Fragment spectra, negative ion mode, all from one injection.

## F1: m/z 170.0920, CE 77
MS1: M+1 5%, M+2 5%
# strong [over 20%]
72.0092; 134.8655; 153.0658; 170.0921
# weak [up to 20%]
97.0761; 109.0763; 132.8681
Mass differences fit NH3 to 153.0658. No formula scored well. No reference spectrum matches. It comes off at 8.0 min.

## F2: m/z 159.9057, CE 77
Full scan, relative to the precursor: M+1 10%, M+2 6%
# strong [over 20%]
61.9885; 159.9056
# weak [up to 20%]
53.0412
Reads as inorganic or metal-containing ion. This scan alone may not settle the call. Confidence 0.75. It comes off at 7.9 min.

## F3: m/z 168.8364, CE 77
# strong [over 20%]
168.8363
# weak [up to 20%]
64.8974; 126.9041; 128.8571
Reads as inorganic or metal-containing ion. This scan alone may not settle the call. Confidence 0.76. It comes off at 8.0 min.

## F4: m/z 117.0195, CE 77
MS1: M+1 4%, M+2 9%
# strong [over 20%]
73.0296 [C3H5O2-]; 117.0196 [C4H5O4- (precursor)]
# weak [up to 20%]
59.0141; 99.0090 [C4H3O3-]
Likely Succinic acid, O=C(O)CCC(=O)O (C4H6O4, [M-H]-). Confidence 0.78. It comes off at 8.0 min.
Candidates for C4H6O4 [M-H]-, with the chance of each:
Succinic acid, O=C(O)CCC(=O)O, p=78%
something else, p=22%

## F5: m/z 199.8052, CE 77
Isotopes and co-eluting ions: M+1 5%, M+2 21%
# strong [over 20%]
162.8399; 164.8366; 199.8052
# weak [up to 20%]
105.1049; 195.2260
Reads as inorganic or metal-containing ion. Confidence 0.65. It comes off at 8.0 min.

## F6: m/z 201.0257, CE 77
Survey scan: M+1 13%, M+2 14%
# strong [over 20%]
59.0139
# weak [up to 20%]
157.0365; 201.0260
Formula candidates: C5H13O4S2- 0.17. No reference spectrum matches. It comes off at 8.0 min.

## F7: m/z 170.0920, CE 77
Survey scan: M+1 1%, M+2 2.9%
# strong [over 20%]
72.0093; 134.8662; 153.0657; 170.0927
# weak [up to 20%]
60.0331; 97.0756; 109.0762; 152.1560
Mass differences fit NH3 to 153.0657. No formula scored well. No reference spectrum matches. It comes off at 7.9 min.

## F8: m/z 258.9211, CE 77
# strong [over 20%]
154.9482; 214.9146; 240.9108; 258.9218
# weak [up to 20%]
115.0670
Reads as inorganic or metal-containing ion. Confidence 0.80. It comes off at 8.0 min.

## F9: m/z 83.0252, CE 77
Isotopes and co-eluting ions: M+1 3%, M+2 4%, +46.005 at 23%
# strong [over 20%]
41.0146; 83.0252 [C3H3N2O- (precursor)]
# weak [up to 20%]
68.0017 [C2N2O-•]; 73.9296; 80.9968
C3H3N2O-; most likely C3H4N2O as [M-H]-. No structure assigned. Confidence 0.78. It comes off at 7.9 min.
Candidates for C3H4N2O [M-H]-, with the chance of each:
1,3-Dihydroimidazol-2-one, O=c1[nH]cc[nH]1, p=28%
Cyanoacetamide, N#CCC(N)=O, p=4%
something else, p=68%

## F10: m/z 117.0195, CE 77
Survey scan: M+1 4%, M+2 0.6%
# strong [over 20%]
73.0296 [C3H5O2-]; 117.0196 [C4H5O4- (precursor)]
# weak [up to 20%]
99.0090 [C4H3O3-]
Tentatively Succinic acid, O=C(O)CCC(=O)O (C4H6O4, [M-H]-). Confidence 0.50. It comes off at 7.9 min.
Candidates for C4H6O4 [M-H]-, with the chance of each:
Succinic acid, O=C(O)CCC(=O)O, p=50%
something else, p=50%

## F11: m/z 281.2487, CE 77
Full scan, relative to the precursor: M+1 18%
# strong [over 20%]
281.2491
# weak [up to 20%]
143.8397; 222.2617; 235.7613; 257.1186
Composition C18H33O2-; not identified further. It comes off at 7.9 min.

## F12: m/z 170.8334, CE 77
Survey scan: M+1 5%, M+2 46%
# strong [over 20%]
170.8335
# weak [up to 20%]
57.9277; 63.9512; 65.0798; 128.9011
Reads as inorganic or metal-containing ion. Confidence 0.65. It comes off at 8.0 min.

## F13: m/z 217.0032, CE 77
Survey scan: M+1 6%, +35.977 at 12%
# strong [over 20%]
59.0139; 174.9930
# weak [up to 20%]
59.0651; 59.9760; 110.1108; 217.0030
Mass differences fit C2H2O to 174.9930. Formula candidates: C4H11O6P2- 0.14. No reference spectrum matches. It comes off at 8.0 min.

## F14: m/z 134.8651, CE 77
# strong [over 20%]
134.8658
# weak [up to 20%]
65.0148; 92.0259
Reads as inorganic or metal-containing ion. This scan alone may not settle the call. Confidence 0.78. The spectrum may be mixed. It comes off at 8.0 min.

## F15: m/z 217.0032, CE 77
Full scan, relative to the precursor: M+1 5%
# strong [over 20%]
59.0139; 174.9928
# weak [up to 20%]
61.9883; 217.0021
Mass differences fit C2H2O to 174.9928. Formula candidates: C4H11O6P2- 0.29. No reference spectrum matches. It comes off at 8.0 min.

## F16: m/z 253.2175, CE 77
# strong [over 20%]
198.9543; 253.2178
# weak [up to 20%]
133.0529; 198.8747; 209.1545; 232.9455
C16H29O2-; most likely C16H30O2 as [M-H]-. No structure assigned. The spectrum may be mixed. It comes off at 8.0 min.

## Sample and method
Species: Escherichia coli
Acquired on: Thermo Orbitrap Exploris 240
Preparation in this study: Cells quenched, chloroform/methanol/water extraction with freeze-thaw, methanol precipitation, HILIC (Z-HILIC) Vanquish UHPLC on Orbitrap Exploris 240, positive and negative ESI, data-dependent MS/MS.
Dose: 4x MIC
Time: 4 h
Material: bacterial cell pellet
Strain: clinical isolate
Study: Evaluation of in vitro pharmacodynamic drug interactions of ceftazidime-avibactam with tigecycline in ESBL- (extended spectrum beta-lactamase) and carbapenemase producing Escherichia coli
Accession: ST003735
